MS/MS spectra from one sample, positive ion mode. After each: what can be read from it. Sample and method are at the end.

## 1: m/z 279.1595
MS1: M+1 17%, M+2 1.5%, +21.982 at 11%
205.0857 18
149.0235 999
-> [M+H]+ of C16H22O4; a weak lead is Dibutyl phthalate, CCCCOC(=O)c1ccccc1C(=O)OCCCC or something close to it. Class: Benzene and substituted derivatives. Estimated probability 0.61. Retention time: 10.2 min. CE 30.
Structure candidates for C16H22O4 [M+H]+, most likely first: Dibutyl phthalate, CCCCOC(=O)c1ccccc1C(=O)OCCCC (47%); Diisobutyl phthalate, CC(C)COC(=O)c1ccccc1C(=O)OCC(C)C (6%); Octyl hydrogen phthalate, CCCCCCCCOC(=O)c1ccccc1C(=O)O (5%); something else (42%)
Assigned peaks: 149.0235 C8H5O3+ (C8H18O lost)

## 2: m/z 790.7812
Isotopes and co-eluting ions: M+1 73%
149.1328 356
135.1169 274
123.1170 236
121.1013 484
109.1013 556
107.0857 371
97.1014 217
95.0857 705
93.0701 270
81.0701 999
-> Tentative composition C55H100NO+. Estimated probability 0.58. Retention time: 10.2 min. CE 30.
Assigned peaks: 149.1328 C11H17+; 109.1013 C8H13+; 107.0857 C8H11+; 97.1014 C7H13+; 95.0857 C7H11+; 93.0701 C7H9+; 81.0701 C6H9+

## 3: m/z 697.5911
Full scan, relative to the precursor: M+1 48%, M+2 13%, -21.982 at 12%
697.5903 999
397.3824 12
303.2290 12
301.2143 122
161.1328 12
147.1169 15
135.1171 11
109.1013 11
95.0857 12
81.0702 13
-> Likely formula C47H78O2 ([M+Na]+, ion C47H78NaO2+). Class: Steroids and steroid derivatives. Estimated probability 0.77. Retention time: 10.3 min. CE 30.
Structure candidates for C47H78O2 [M+Na]+, most likely first: CCCCCC=CCC=CCC=CCCCCC(=O)OC1CCC2(C)C(=CCC3C2CCC2(C)C(C(C)CCC(CC)C(C)C)CCC32)C1 (30%); something else (70%)
Assigned peaks: 697.5903 C47H78NaO2+ (precursor); 397.3824 C29H49+; 303.2290 C18H32NaO2+; 301.2143 C18H30NaO2+; 161.1328 C12H17+; 147.1169 C11H15+; 109.1013 C8H13+; 95.0857 C7H11+; 81.0702 C6H9+

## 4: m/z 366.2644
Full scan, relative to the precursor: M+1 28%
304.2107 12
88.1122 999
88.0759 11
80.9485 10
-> Tentative composition C21H36NO4+. Estimated probability 0.74. Retention time: 10.2 min. CE 30.
Assigned peaks: 88.1122 C5H14N+

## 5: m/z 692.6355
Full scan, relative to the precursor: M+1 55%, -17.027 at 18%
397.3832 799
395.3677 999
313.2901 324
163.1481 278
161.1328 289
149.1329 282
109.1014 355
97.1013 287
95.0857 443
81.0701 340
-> Likely formula C47H78O2 ([M+NH4]+, ion C47H82NO2+). Class: Steroids and steroid derivatives. Estimated probability 0.98. Retention time: 10.2 min. CE 30.
Structure candidates for C47H78O2 [M+NH4]+, most likely first: CCCCCC=CCC=CCC=CCCCCC(=O)OC1CCC2(C)C(=CCC3C2CCC2(C)C(C(C)CCC(CC)C(C)C)CCC32)C1 (30%); CCCCCC=CCC=CCC=CCC=CCCCC(=O)OC1CCC2(C)C(CCC3C2CCC2(C)C(C(C)CCCC(C)C)CCC32)C1 (6%); CCC=CCC=CCC=CCCCCCCCCC(=O)OC1CCC2(C)C(=CCC3C2CCC2(C)C(C(C)CCC(C)C(C)C)CCC32)C1 (5%); something else (59%)
Assigned peaks: 397.3832 C29H49+; 395.3677 C29H47+; 313.2901 C23H37+; 163.1481 C12H19+; 161.1328 C12H17+; 149.1329 C11H17+; 109.1014 C8H13+; 97.1013 C7H13+; 95.0857 C7H11+; 81.0701 C6H9+

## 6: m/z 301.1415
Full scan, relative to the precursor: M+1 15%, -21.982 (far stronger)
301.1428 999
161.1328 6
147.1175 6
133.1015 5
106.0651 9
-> Ion formula C16H22NaO4+; adduct and structure open. This scan alone may not settle the call. Estimated probability 0.92. Retention time: 10.3 min. CE 30.
Assigned peaks: 301.1428 C16H22NaO4+ (precursor); 161.1328 C12H17+ (C4H5NaO4 lost); 147.1175 C11H15+ (C5H7NaO4 lost); 133.1015 C10H13+ (C6H9NaO4 lost)

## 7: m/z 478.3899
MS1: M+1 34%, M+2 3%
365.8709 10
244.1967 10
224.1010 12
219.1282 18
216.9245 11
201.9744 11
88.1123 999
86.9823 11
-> Tentative composition C29H52NO4+. Class: Steroids and steroid derivatives. Estimated probability 0.71. Retention time: 10.2 min. CE 30.
Assigned peaks: 88.1123 C5H14N+

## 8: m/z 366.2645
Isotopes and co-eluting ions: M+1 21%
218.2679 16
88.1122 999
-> Tentative composition C21H36NO4+. Estimated probability 0.77. Retention time: 10.3 min. CE 30.
Assigned peaks: 88.1122 C5H14N+

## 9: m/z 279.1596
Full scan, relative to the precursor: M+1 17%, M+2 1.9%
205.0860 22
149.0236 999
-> [M+H]+ of C16H22O4; a weak lead is Dibutyl phthalate, CCCCOC(=O)c1ccccc1C(=O)OCCCC or something close to it. Class: Benzene and substituted derivatives. Estimated probability 0.61. Retention time: 10.3 min. CE 30.
Structure candidates for C16H22O4 [M+H]+, most likely first: Dibutyl phthalate, CCCCOC(=O)c1ccccc1C(=O)OCCCC (47%); Diisobutyl phthalate, CC(C)COC(=O)c1ccccc1C(=O)OCC(C)C (6%); Octyl hydrogen phthalate, CCCCCCCCOC(=O)c1ccccc1C(=O)O (5%); something else (42%)
Assigned peaks: 149.0236 C8H5O3+ (C8H18O lost)

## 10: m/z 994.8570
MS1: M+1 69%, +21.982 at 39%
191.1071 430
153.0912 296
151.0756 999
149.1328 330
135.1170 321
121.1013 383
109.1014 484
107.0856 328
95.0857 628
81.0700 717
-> By mass alone: 153.0912 C9H13O2+, 151.0756 C9H11O2+, 149.1328 C11H17+, 109.1014 C8H13+, 107.0856 C8H11+, 95.0857 C7H11+, 81.0700 C6H9+. Retention time: 10.2 min. CE 30.

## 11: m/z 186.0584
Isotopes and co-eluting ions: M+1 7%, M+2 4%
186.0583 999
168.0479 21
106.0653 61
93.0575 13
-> Tentative composition C8H12NO2S+. The call may need more than this one scan. Estimated probability 0.82. Retention time: 10.3 min. CE 30.
Assigned peaks: 186.0583 C8H12NO2S+ (precursor); 168.0479 C8H10NOS+ (H2O lost); 106.0653 C7H8N+ (CH4O2S lost); 93.0575 C6H7N+•

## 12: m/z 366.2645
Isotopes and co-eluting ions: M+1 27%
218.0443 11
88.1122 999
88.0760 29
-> Tentative composition C21H36NO4+. Estimated probability 0.88. Retention time: 10.2 min. CE 30.
Assigned peaks: 88.1122 C5H14N+

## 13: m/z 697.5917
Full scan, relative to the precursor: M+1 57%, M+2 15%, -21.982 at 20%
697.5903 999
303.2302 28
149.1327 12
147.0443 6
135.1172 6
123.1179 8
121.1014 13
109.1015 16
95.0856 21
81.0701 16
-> Probably CE 20:3, C47H78O2, as [M+Na]+. Another ion of the same compound would help confirm this. Estimated probability 0.78. Retention time: 10.2 min. CE 30.
Assigned peaks: 697.5903 C47H78NaO2+ (precursor); 303.2302 C18H32NaO2+; 149.1327 C11H17+; 147.0443 C9H7O2+; 109.1015 C8H13+; 95.0856 C7H11+; 81.0701 C6H9+

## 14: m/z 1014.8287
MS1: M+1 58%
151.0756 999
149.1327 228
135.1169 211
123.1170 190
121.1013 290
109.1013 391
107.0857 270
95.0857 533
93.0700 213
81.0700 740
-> By mass alone: 151.0756 C9H11O2+, 149.1327 C11H17+, 109.1013 C8H13+, 107.0857 C8H11+, 95.0857 C7H11+, 93.0700 C7H9+, 81.0700 C6H9+. Retention time: 10.2 min. CE 30.

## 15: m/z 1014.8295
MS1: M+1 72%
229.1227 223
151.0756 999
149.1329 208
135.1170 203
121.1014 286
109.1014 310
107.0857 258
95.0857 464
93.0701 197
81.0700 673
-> By mass alone: 151.0756 C9H11O2+, 149.1329 C11H17+, 109.1014 C8H13+, 107.0857 C8H11+, 95.0857 C7H11+, 93.0701 C7H9+, 81.0700 C6H9+. Retention time: 10.2 min. CE 30.

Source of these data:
Source: Arabidopsis thaliana
MS platform: Thermo Q Exactive HF hybrid Orbitrap
Method: lipidomics, CSH C18, positive mode
Material: plant tissue
Data set: Arabidopsis Nit1 knockout metabolomics
Accession: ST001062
